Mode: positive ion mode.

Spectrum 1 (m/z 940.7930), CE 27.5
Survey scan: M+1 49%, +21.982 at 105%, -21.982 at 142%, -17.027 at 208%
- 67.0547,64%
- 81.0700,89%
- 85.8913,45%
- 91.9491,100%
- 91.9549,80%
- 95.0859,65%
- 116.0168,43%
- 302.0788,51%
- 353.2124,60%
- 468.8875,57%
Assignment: Tentative composition C59H106NO7+. Estimated probability 0.55. Elutes at 1136 s.
Fragment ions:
m/z 67.0547 C5H7+
m/z 81.0700 C6H9+
m/z 95.0859 C7H11+
m/z 302.0788 C16H14O6+•
m/z 353.2124 C23H29O3+
Candidates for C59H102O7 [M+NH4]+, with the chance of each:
CCCCCC=CCC=CCCCCCCCC(=O)OCC(CO)(COC(=O)CCCCCCCC=CCC=CCCCCC)COC(=O)CCCCCCCC=CCC=CCCCCC 9%
CCCCCCCC=CCC=CCCCCCCCCCCCC(=O)OCC1OC(OC2CCC3(C)C(=CCC4C3CCC3(C)C(C(C)CCC(CC)C(C)C)CCC43)C2)C(O)C(O)C1O 4%
CCCCCCCC=CCC=CCCCCCCCCCCCCCC(=O)OCC1OC(OC2CCC3(C)C(=CCC4C3CCC3(C)C(C(C)CCCC(C)C)CCC43)C2)C(O)C(O)C1O 4%
other 83%

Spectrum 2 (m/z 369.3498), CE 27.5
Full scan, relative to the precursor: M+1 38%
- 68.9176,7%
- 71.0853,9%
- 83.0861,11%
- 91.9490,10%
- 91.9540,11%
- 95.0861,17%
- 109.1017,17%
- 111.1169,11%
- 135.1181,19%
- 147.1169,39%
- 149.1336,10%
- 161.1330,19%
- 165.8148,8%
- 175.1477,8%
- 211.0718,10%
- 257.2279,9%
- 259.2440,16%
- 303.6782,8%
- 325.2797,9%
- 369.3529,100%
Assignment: Tentative composition C27H45+. Estimated probability 0.74. Elutes at 1137 s.
Fragment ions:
m/z 71.0853 C5H11+
m/z 83.0861 C6H11+
m/z 95.0861 C7H11+
m/z 109.1017 C8H13+
m/z 111.1169 C8H15+
m/z 135.1181 C10H15+
m/z 147.1169 C11H15+
m/z 149.1336 C11H17+
m/z 161.1330 C12H17+
m/z 175.1477 C13H19+
m/z 257.2279 C19H29+
m/z 259.2440 C19H31+
m/z 369.3529 C27H45+ (precursor)

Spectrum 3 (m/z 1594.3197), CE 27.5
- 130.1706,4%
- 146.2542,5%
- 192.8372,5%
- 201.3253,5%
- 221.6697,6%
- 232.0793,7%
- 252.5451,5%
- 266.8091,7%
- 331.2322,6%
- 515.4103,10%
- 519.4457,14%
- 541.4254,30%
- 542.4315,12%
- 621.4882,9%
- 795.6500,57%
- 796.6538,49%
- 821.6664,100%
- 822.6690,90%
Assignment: Tentative composition C102H177O12+. Another ion of the same compound would help confirm this. Much of the strong signal is not assigned to this ion. Elutes at 1139 s.

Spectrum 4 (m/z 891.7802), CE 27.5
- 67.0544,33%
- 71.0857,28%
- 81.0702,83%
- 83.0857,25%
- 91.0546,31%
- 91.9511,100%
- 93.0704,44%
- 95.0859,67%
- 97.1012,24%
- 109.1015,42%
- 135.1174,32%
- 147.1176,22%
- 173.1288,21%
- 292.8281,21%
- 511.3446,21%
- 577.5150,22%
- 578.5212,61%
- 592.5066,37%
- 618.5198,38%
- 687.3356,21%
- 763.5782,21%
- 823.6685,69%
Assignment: Ion formula C55H104NO7+; adduct and structure open. The selected precursor is its M+1 isotope peak. Estimated probability 0.90. The spectrum may be mixed. Elutes at 1139 s.

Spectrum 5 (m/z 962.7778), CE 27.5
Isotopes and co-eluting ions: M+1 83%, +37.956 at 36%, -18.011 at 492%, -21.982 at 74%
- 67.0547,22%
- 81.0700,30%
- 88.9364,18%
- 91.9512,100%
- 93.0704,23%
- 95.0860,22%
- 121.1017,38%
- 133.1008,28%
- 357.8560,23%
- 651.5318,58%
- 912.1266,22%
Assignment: Fragments with one fitting formula: 121.1017 C9H13+, 95.0860 C7H11+, 93.0704 C7H9+, 81.0700 C6H9+, 67.0547 C5H7+. No confident formula. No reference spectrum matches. Elutes at 1139 s.

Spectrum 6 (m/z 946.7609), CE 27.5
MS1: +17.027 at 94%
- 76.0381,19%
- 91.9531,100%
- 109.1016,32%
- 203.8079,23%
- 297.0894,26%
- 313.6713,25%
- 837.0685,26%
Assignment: Tentative composition C57H105NO7P+. Much of the strong signal is not assigned to this ion. Elutes at 1139 s.

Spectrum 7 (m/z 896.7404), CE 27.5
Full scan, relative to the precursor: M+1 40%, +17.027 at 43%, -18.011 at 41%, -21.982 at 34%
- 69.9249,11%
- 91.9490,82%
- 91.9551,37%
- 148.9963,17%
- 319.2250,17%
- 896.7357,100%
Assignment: Tentative composition C55H100NaO7+. The selected precursor is its M+1 isotope peak. Elutes at 1140 s.

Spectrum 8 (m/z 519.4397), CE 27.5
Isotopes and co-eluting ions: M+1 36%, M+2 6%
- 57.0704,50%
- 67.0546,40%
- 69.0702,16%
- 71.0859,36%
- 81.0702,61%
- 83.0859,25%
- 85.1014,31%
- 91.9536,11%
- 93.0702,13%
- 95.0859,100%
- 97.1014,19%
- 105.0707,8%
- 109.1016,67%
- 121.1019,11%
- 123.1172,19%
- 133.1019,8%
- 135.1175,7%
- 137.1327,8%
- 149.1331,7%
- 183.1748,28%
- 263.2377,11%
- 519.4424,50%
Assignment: Tentative composition C33H59O4+. Estimated probability 0.76. Elutes at 1141 s.
Fragment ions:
m/z 57.0704 C4H9+
m/z 67.0546 C5H7+
m/z 69.0702 C5H9+
m/z 71.0859 C5H11+
m/z 81.0702 C6H9+
m/z 83.0859 C6H11+
m/z 85.1014 C6H13+
m/z 93.0702 C7H9+
m/z 95.0859 C7H11+
m/z 97.1014 C7H13+
m/z 105.0707 C8H9+
m/z 109.1016 C8H13+
m/z 121.1019 C9H13+
m/z 123.1172 C9H15+
m/z 133.1019 C10H13+
m/z 135.1175 C10H15+
m/z 137.1327 C10H17+
m/z 149.1331 C11H17+
m/z 183.1748 C12H23O+
m/z 263.2377 C18H31O+
m/z 519.4424 C33H59O4+ (precursor)

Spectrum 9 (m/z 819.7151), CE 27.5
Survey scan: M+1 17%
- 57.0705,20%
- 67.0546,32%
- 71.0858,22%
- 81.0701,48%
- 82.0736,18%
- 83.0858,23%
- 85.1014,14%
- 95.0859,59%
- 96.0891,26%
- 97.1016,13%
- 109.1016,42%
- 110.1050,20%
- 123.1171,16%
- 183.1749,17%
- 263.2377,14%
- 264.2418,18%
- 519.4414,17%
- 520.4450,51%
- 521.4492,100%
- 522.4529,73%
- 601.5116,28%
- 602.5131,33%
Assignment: Tentative composition C50H95N2O6+. Another ion of the same compound would help confirm this. Estimated probability 0.85. Elutes at 1141 s.
Fragment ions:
m/z 57.0705 C4H9+
m/z 67.0546 C5H7+
m/z 71.0858 C5H11+
m/z 81.0701 C6H9+
m/z 83.0858 C6H11+
m/z 85.1014 C6H13+
m/z 95.0859 C7H11+
m/z 97.1016 C7H13+
m/z 109.1016 C8H13+
m/z 123.1171 C9H15+
m/z 183.1749 C12H23O+
m/z 263.2377 C18H31O+
m/z 521.4492 C32H59NO4+•
m/z 522.4529 C32H60NO4+
m/z 601.5116 C38H67NO4+•
m/z 602.5131 C38H68NO4+

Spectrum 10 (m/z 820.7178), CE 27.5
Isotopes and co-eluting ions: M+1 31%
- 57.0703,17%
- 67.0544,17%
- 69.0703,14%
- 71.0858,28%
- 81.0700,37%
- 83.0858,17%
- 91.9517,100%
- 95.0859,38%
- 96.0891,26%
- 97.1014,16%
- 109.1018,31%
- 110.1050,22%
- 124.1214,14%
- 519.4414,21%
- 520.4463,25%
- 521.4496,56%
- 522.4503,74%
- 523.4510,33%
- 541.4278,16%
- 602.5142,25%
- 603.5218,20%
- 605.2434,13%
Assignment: Fragments with one fitting formula: 109.1018 C8H13+, 97.1014 C7H13+, 95.0859 C7H11+, 83.0858 C6H11+, 81.0700 C6H9+, 71.0858 C5H11+, 69.0703 C5H9+, 67.0544 C5H7+, 57.0703 C4H9+. No confident formula. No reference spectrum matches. Elutes at 1142 s.

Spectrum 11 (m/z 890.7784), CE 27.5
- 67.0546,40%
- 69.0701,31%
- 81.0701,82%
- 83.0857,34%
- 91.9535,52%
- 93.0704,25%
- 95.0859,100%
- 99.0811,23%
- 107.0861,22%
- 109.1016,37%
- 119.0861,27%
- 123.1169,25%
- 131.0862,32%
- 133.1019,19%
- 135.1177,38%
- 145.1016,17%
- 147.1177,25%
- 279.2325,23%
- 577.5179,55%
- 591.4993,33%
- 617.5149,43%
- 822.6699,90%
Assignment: Ion C55H104NO7+, likely [M+NH4]+ of C55H100O7; structure open. Estimated probability 0.91. The spectrum may be mixed. Elutes at 1142 s.
Fragment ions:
m/z 67.0546 C5H7+
m/z 69.0701 C5H9+
m/z 81.0701 C6H9+
m/z 83.0857 C6H11+
m/z 93.0704 C7H9+
m/z 95.0859 C7H11+
m/z 99.0811 C6H11O+
m/z 107.0861 C8H11+
m/z 109.1016 C8H13+
m/z 119.0861 C9H11+
m/z 123.1169 C9H15+
m/z 131.0862 C10H11+
m/z 133.1019 C10H13+
m/z 135.1177 C10H15+
m/z 145.1016 C11H13+
m/z 147.1177 C11H15+
m/z 279.2325 C18H31O2+
m/z 577.5179 C37H69O4+
m/z 591.4993 C37H67O5+
m/z 617.5149 C39H69O5+

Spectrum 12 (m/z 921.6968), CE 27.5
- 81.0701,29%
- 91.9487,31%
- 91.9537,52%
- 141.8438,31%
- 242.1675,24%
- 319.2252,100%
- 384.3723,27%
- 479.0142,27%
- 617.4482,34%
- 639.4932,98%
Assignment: Ion formula C59H94NaO6+; adduct and structure open. Another ion of the same compound would help confirm this. The spectrum may be mixed. Elutes at 1142 s.

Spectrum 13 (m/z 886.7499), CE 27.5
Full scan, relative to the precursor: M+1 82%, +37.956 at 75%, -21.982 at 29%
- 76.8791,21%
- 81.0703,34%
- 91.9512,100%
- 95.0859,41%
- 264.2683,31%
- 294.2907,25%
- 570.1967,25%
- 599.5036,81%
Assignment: Ion formula C55H100NO7+; adduct and structure open. This scan alone may not settle the call. Estimated probability 0.95. Elutes at 1142 s.
Fragment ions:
m/z 81.0703 C6H9+
m/z 95.0859 C7H11+
m/z 264.2683 C18H34N+
m/z 599.5036 C39H67O4+

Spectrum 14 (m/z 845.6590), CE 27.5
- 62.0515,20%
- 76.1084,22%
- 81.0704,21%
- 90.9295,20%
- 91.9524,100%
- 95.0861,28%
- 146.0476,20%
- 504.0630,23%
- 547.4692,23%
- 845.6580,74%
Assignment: Fragments with one fitting formula: 95.0861 C7H11+, 81.0704 C6H9+. No confident formula. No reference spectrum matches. The spectrum may be mixed. Elutes at 1142 s.

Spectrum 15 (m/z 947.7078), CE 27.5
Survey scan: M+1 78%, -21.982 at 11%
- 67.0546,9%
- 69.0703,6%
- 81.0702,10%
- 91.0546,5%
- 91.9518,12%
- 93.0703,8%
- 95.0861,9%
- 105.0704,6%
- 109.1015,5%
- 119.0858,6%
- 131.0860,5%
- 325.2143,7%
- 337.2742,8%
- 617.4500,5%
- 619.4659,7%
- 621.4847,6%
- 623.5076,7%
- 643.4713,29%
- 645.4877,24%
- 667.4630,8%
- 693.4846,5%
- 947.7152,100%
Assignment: Tentative composition C61H96NaO6+. Elutes at 1144 s.
Fragment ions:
m/z 67.0546 C5H7+
m/z 69.0703 C5H9+
m/z 81.0702 C6H9+
m/z 91.0546 C7H7+
m/z 93.0703 C7H9+
m/z 95.0861 C7H11+
m/z 105.0704 C8H9+
m/z 109.1015 C8H13+
m/z 119.0858 C9H11+
m/z 131.0860 C10H11+
m/z 325.2143 C20H30NaO2+
m/z 621.4847 C39H66NaO4+
m/z 693.4846 C45H66NaO4+
m/z 947.7152 C61H96NaO6+ (precursor)

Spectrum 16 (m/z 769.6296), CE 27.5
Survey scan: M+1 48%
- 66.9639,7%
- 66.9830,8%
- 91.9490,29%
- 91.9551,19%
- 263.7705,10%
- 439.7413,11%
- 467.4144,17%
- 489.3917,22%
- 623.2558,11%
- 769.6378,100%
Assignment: Ion formula C47H86NaO6+; adduct and structure open. This scan alone may not settle the call. Elutes at 1144 s.

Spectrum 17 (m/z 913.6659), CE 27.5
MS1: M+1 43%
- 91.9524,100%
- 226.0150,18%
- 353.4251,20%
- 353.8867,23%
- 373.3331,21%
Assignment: Tentative composition C57H94KO6+. Another ion of the same compound would help confirm this. Much of the strong signal is not assigned to this ion. Elutes at 1144 s.

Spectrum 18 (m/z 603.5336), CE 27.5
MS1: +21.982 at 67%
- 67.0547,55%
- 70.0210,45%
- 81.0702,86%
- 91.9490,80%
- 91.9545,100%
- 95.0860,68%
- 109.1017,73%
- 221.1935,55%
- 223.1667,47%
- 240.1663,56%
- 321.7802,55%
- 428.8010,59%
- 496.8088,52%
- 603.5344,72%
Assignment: Tentative composition C39H71O4+. This scan alone may not settle the call. Much of the strong signal is not assigned to this ion. Elutes at 1144 s.

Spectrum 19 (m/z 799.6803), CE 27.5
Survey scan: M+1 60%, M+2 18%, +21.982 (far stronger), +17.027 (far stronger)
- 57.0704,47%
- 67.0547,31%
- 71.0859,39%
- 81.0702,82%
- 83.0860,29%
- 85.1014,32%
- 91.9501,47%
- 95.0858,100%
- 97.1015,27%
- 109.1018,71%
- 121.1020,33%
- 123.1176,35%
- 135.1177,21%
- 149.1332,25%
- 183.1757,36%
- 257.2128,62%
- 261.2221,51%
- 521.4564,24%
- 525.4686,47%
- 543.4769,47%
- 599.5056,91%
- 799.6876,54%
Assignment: Tentative composition C51H91O6+. Estimated probability 0.69. Elutes at 1146 s.
Fragment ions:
m/z 57.0704 C4H9+
m/z 67.0547 C5H7+
m/z 71.0859 C5H11+
m/z 81.0702 C6H9+
m/z 83.0860 C6H11+
m/z 85.1014 C6H13+
m/z 95.0858 C7H11+
m/z 97.1015 C7H13+
m/z 109.1018 C8H13+
m/z 121.1020 C9H13+
m/z 123.1176 C9H15+
m/z 135.1177 C10H15+
m/z 149.1332 C11H17+
m/z 183.1757 C12H23O+
m/z 257.2128 C15H29O3+
m/z 261.2221 C18H29O+
m/z 521.4564 C33H61O4+
m/z 525.4686 C36H61O2+
m/z 543.4769 C36H63O3+
m/z 599.5056 C39H67O4+
m/z 799.6876 C51H91O6+ (precursor)

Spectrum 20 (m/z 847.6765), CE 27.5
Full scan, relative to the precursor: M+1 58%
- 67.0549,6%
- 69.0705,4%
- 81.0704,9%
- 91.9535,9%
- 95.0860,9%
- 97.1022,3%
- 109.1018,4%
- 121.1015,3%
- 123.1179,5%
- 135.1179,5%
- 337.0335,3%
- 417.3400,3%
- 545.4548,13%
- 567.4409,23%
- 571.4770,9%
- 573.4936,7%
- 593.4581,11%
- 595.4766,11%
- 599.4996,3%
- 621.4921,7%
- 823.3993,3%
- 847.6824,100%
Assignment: Ion C53H92NaO6+, likely [M+Na]+ of C53H92O6; structure open. This scan alone may not settle the call. Estimated probability 0.90. Elutes at 1146 s.
Fragment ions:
m/z 67.0549 C5H7+
m/z 69.0705 C5H9+
m/z 81.0704 C6H9+
m/z 95.0860 C7H11+
m/z 97.1022 C7H13+
m/z 109.1018 C8H13+
m/z 121.1015 C9H13+
m/z 123.1179 C9H15+
m/z 135.1179 C10H15+
m/z 417.3400 C27H45O3+
m/z 571.4770 C37H63O4+
m/z 573.4936 C37H65O4+
m/z 595.4766 C39H63O4+
m/z 599.4996 C37H68NaO4+
m/z 621.4921 C41H65O4+
m/z 847.6824 C53H92NaO6+ (precursor)

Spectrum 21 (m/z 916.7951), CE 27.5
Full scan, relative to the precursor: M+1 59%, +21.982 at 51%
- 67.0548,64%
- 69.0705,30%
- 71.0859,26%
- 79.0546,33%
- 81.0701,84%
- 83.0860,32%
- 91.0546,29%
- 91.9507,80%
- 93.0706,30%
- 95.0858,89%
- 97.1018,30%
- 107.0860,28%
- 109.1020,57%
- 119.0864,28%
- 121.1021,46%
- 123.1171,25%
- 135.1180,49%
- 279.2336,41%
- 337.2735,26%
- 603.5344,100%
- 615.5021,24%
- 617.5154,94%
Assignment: Tentative composition C57H106NO7+. Elutes at 1146 s.
Fragment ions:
m/z 67.0548 C5H7+
m/z 69.0705 C5H9+
m/z 71.0859 C5H11+
m/z 79.0546 C6H7+
m/z 81.0701 C6H9+
m/z 83.0860 C6H11+
m/z 91.0546 C7H7+
m/z 93.0706 C7H9+
m/z 95.0858 C7H11+
m/z 97.1018 C7H13+
m/z 107.0860 C8H11+
m/z 109.1020 C8H13+
m/z 119.0864 C9H11+
m/z 121.1021 C9H13+
m/z 123.1171 C9H15+
m/z 135.1180 C10H15+
m/z 279.2336 C18H31O2+
m/z 337.2735 C21H37O3+
m/z 603.5344 C39H71O4+
m/z 615.5021 C39H67O5+
m/z 617.5154 C39H69O5+

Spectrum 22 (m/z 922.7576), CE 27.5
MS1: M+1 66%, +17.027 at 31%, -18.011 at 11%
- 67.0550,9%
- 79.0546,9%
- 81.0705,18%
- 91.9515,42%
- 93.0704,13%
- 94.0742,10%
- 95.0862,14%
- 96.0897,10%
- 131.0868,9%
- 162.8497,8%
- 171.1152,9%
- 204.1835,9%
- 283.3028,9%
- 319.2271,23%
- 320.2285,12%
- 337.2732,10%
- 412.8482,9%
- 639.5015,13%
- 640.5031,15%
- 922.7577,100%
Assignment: Tentative composition C57H102NaO7+. The selected precursor is its M+1 isotope peak. Estimated probability 0.73. Elutes at 1146 s.

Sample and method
Source: Mus musculus
Mass spectrometer: Thermo Q Exactive Orbitrap
Medium: high-fat diet
Treatment: vehicle
Material: blood plasma
Sample: diet: HFD; chromatography: Reversed phase; Thermo Acclaim C30 (150 x 2.1mm,3um)
Data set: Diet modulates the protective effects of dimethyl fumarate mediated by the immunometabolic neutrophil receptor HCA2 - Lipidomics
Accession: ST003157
